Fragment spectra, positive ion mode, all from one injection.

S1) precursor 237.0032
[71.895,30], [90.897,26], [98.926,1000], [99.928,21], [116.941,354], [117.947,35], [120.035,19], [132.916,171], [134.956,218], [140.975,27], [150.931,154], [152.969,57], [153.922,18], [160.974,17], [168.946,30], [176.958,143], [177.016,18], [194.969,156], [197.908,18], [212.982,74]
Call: Likely inorganic or metal-containing ion. Confidence 0.80. Eluted at 80 s.

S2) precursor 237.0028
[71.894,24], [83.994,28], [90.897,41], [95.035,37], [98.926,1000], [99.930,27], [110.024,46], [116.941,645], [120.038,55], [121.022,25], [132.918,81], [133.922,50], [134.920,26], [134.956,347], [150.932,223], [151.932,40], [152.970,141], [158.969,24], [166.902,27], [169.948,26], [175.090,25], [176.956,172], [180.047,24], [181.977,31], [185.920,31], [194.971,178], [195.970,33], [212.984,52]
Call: Likely inorganic or metal-containing ion. Confidence 0.80. Eluted at 81 s.

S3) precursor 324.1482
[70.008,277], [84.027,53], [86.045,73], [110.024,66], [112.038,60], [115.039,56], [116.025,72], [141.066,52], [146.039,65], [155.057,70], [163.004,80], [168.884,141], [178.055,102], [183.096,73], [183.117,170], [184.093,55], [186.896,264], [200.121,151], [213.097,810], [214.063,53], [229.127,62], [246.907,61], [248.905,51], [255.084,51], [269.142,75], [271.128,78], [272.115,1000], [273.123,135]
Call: No confident match or formula. Eluted at 88 s.

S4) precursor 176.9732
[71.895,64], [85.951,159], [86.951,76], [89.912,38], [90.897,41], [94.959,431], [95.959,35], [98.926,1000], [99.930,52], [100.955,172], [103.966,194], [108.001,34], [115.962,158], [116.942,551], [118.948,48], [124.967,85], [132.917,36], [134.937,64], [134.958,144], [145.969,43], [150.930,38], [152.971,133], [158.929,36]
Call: Likely inorganic or metal-containing ion. Confidence 0.80. Eluted at 90 s.

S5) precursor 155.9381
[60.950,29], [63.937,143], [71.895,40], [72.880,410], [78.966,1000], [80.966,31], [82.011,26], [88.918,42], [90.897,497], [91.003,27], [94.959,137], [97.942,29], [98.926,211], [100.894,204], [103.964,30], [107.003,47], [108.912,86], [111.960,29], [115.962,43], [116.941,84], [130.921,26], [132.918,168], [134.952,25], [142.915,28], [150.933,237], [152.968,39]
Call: Likely inorganic or metal-containing ion. Confidence 0.80. Eluted at 95 s.

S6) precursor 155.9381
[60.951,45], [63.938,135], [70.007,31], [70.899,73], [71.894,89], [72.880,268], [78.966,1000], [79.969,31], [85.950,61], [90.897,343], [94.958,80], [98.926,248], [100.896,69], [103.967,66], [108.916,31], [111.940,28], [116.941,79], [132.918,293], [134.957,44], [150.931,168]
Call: Likely inorganic or metal-containing ion. Confidence 0.80. Eluted at 97 s.

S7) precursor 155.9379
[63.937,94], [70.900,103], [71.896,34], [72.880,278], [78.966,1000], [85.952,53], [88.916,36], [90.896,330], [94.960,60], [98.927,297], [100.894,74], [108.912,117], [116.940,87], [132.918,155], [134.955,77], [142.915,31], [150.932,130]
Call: Likely inorganic or metal-containing ion. Confidence 0.80. Eluted at 101 s.

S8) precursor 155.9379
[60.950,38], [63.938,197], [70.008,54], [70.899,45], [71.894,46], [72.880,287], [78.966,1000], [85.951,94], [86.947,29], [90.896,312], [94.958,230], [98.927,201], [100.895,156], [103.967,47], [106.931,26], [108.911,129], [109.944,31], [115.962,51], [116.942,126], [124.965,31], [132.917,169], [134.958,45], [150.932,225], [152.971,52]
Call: Likely inorganic or metal-containing ion. Confidence 0.80. Eluted at 103 s.

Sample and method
Sample origin: Bacteroides thetaiotaomicron
Instrument: impact HD
Sample metadata: strain: VPI-5482; treatment: coffee extract; time: 48 h; setting: anaerobic; medium: diluted BHI; extract: 50% methanol-water
Title: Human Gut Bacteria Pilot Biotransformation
